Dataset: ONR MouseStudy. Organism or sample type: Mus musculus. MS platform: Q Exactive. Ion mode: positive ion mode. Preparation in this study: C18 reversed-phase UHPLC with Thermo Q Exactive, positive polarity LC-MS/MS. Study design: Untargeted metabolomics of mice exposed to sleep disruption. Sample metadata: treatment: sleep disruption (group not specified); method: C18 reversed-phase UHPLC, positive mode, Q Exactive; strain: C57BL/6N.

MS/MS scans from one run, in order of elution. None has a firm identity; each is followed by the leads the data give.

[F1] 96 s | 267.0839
90.0068 , 4;
111.0440 , 8 = C6H7O2+;
121.0642 , 4 = C8H9O+;
136.0619 , 18;
163.0249 , 4;
179.0700 , 5 = C10H11O3+ (CH5NaO3 lost);
192.0394 , 56 = C8H9NaO4+•;
220.9059 , 7;
222.1124 , 9;
249.1100 , 10;
250.1087 , 4;
267.0837 , 100 = C11H16NaO6+ (precursor)
-> Best ion formula, uncertain: C11H16NaO6+. A better scan would help confirm this. Confidence 0.85.

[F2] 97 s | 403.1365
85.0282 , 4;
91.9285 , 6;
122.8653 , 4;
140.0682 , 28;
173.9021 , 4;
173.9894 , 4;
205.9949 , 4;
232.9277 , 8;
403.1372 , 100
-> Best ion formula, uncertain: C19H24NaO8+. A better scan would help confirm this.

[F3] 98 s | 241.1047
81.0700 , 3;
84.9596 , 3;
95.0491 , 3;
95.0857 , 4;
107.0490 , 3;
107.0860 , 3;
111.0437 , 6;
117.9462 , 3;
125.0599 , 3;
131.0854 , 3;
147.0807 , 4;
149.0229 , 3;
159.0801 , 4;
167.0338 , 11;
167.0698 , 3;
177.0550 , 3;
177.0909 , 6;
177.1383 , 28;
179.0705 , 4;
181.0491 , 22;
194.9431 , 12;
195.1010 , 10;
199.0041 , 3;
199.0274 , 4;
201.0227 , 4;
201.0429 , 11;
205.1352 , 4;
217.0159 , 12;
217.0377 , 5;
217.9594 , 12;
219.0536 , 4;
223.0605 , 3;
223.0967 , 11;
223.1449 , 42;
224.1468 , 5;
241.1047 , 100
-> Best ion formula, uncertain: C10H18NaO5+. This ion alone may not settle the call. Some main peaks are unassigned, so the spectrum may be mixed.

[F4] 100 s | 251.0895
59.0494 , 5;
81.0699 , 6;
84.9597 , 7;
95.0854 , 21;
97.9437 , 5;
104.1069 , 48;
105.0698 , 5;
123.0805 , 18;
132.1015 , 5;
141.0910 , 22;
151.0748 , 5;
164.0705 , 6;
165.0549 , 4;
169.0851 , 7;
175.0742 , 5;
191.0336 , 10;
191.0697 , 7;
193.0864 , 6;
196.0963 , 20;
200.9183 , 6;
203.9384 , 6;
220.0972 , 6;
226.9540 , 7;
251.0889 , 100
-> Best ion formula, uncertain: C11H16NaO5+. This ion alone may not settle the call.

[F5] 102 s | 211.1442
81.0448 , 2;
82.0524 , 1;
95.0493 , 1;
95.0602 , 2;
119.0490 , 1;
151.0390 , 3;
151.0753 , 1;
165.1387 , 8 = C10H17N2+ (CH2O2 lost);
166.1423 , 1;
193.1335 , 99 = C11H17N2O+ (H2O lost);
194.1370 , 14;
211.1441 , 100 = C11H19N2O2+ (precursor)
-> Tentatively 8-(1H-imidazol-5-yl)octanoic acid, O=C(O)CCCCCCCc1cnc[nH]1 (C11H18N2O2, [M+H]+). Confidence 0.53.
Ranked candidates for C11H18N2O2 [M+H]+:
8-(1H-imidazol-5-yl)octanoic acid, O=C(O)CCCCCCCc1cnc[nH]1: 0.53
not listed: 0.47

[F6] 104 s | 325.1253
81.0701 , 2 = C6H9+;
85.0285 , 10 = C4H5O2+;
97.0285 , 12 = C5H5O2+;
139.0389 , 8 = C7H7O3+;
145.0497 , 1 = C6H9O4+;
151.0392 , 1 = C8H7O3+;
189.0521 , 8 = C9H10NaO3+;
250.0807 , 23 = C11H15NaO5+•;
251.0849 , 2;
285.8300 , 1;
297.1126 , 1;
307.1124 , 2;
325.1255 , 100 = C14H22NaO7+ (precursor)
-> Best ion formula, uncertain: C14H22NaO7+. A better scan would help confirm this. Confidence 0.79.

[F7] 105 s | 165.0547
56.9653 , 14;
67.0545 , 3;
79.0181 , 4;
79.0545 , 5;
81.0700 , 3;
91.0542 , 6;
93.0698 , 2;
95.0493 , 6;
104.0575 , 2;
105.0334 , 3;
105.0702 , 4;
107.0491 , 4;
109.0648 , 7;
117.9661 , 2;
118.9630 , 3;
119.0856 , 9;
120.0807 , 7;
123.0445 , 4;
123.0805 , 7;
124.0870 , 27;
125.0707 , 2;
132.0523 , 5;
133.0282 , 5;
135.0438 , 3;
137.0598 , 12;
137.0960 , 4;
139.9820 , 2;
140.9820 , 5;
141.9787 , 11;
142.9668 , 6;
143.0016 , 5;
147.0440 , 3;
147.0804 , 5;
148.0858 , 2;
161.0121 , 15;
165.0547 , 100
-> Precursor loses CO to 137.0598, CH4O to 133.0282, C2H2O3 to 91.0542, C3H2O3 to 79.0545. Low-mass fragments fit 123.0445 C7H7O2+, 105.0702 C8H9+, 93.0698 C7H9+, 91.0542 C7H7+, 79.0545 C6H7+, 79.0181 C5H3O+, 67.0545 C5H7+. Often a marker: 91.0542 (benzyl or tropylium); isomers are possible. No formula scored well. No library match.

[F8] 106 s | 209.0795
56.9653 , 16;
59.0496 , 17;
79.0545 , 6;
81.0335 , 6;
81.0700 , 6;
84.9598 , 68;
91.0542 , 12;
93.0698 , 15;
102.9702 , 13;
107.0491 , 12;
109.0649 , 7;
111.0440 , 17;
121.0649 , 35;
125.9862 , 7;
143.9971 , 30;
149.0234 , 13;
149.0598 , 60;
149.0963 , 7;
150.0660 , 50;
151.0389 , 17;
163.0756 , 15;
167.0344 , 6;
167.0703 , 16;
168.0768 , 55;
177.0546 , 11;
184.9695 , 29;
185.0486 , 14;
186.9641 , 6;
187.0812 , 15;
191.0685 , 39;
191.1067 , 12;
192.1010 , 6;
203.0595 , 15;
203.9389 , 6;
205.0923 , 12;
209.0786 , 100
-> Precursor loses H2O to 191.0685, CH4O to 177.0546, C2H2O to 167.0703, C2H4O2 to 149.0598. Low-mass fragments fit 93.0698 C7H9+, 91.0542 C7H7+, 81.0700 C6H9+, 79.0545 C6H7+, 59.0496 C3H7O+. Often a marker: 91.0542 (benzyl or tropylium); isomers are possible. No formula scored well. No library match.

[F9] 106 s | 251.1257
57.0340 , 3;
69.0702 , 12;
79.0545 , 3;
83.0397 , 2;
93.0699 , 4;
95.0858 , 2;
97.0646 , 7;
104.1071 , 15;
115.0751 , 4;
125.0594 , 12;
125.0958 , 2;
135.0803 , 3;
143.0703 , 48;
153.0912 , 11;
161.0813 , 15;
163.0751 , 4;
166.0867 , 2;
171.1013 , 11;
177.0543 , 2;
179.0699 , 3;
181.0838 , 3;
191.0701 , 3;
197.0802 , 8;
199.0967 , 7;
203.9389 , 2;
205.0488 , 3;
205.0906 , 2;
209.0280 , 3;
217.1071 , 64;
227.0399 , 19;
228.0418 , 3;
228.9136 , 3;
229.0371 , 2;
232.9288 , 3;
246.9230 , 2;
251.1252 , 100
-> Low-mass fragments fit 104.1071 C5H14NO+, 93.0699 C7H9+, 69.0702 C5H9+. Often a marker: 104.1071 (choline); isomers are possible. No formula scored well. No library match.

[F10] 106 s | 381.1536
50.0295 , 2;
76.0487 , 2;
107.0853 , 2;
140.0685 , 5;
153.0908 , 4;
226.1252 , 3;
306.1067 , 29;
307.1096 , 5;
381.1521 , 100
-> Best ion formula, uncertain: C19H25O8+. This ion alone may not settle the call.

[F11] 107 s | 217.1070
57.0340 , 10 = C3H5O+;
69.0702 , 45 = C5H9+;
70.0735 , 2;
72.0811 , 4;
73.0650 , 5 = C4H9O+;
79.0544 , 12 = C6H7+;
81.0336 , 3;
81.0702 , 5 = C6H9+;
83.0858 , 4;
84.9598 , 4;
85.0286 , 4 = C4H5O2+;
93.0699 , 4;
95.0857 , 2;
97.0286 , 2;
97.0647 , 23 = C6H9O+;
99.0440 , 5 = C5H7O2+;
107.0856 , 4;
115.0753 , 9 = C6H11O2+;
119.0854 , 7 = C9H11+ (CH6O5 lost);
122.0962 , 17;
123.0804 , 4 = C8H11O+ (C2H6O4 lost);
125.0597 , 15 = C7H9O2+ (C3H8O3 lost);
135.0804 , 5 = C9H11O+ (CH6O4 lost);
137.0960 , 7 = C9H13O+ (CH4O4 lost);
143.0703 , 100 = C7H11O3+ (C3H6O2 lost);
144.0733 , 8;
147.0804 , 3;
153.0910 , 9 = C9H13O2+ (CH2O2 + H2O lost);
157.0267 , 4;
161.0809 , 20 = C7H13O4+ (C3H4O lost);
165.0912 , 15;
181.0860 , 5 = C10H13O3+ (2 H2O lost);
183.1015 , 16;
194.9429 , 11;
199.0966 , 5 = C10H15O4+ (H2O lost);
217.1073 , 44 = C10H17O5+ (precursor)
-> Best ion formula, uncertain: C10H17O5+. Confidence 0.59.

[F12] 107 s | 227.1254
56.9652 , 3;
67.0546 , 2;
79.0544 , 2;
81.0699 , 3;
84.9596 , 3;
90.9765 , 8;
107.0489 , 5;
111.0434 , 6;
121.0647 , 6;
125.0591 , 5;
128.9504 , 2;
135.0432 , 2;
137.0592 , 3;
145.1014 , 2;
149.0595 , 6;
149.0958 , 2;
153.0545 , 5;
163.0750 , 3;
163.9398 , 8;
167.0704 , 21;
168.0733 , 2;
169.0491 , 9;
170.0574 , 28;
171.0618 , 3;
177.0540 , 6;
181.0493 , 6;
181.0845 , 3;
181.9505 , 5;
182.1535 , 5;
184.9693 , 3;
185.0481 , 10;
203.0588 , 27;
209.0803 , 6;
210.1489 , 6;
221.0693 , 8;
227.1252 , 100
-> Best ion formula, uncertain: C10H20NaO4+. This spectrum alone may not be enough to confirm it.

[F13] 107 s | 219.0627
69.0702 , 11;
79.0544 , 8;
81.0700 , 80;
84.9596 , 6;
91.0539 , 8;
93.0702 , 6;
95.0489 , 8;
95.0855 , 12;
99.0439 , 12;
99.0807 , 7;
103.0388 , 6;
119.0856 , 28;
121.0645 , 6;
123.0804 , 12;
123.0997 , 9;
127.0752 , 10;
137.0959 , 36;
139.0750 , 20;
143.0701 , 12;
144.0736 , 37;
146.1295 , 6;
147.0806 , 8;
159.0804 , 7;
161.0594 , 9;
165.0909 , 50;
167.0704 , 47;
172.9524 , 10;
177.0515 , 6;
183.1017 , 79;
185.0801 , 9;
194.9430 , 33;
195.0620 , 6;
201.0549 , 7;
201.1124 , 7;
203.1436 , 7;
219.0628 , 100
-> Composition C10H12NaO4+; not identified further. This ion alone may not settle the call.

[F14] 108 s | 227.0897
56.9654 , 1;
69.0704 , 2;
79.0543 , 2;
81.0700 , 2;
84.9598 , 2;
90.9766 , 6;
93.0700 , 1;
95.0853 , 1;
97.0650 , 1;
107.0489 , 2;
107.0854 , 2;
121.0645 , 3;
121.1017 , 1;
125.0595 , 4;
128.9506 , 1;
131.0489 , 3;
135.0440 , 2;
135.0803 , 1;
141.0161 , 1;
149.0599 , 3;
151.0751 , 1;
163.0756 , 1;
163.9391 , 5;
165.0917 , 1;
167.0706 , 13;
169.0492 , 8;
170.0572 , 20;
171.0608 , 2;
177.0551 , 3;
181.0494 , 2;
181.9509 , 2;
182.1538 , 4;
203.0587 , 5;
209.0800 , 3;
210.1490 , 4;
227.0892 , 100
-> Precursor loses H2O to 209.0800. Candidate ion formulas, none certain: C11H15O5+ (score 0.60, explains 63%). The first would be C11H14O5 as [M+H]+. Under C11H15O5+: fragments: 209.0800 C11H13O4+, 181.0494 C9H9O4+, 177.0551 C10H9O3+, 169.0492 C8H9O4+, 167.0706 C9H11O3+, 165.0917 C10H13O2+, 163.0756 C10H11O2+, 151.0751 C9H11O2+, 149.0599 C9H9O2+, 135.0803 C9H11O+, 135.0440 C8H7O2+, 131.0489 C9H7O+, 125.0595 C7H9O2+, 121.1017 C9H13+, 121.0645 C8H9O+, 107.0854 C8H11+, 107.0489 C7H7O+, 97.0650 C6H9O+, 95.0853 C7H11+, 93.0700 C7H9+, 81.0700 C6H9+, 79.0543 C6H7+, 69.0704 C5H9+. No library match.

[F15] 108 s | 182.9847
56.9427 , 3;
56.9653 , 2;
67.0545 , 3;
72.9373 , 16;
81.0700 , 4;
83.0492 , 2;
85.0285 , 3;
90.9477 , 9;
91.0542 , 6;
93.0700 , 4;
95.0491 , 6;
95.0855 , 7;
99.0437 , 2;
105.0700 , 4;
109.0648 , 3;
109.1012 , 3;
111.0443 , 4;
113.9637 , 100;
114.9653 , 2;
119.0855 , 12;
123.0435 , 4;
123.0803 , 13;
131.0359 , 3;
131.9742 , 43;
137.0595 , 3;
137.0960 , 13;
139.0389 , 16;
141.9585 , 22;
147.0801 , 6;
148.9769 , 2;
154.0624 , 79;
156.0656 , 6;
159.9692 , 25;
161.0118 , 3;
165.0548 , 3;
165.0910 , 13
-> Likely inorganic or metal-containing ion. A better scan would help confirm this. Confidence 0.78.
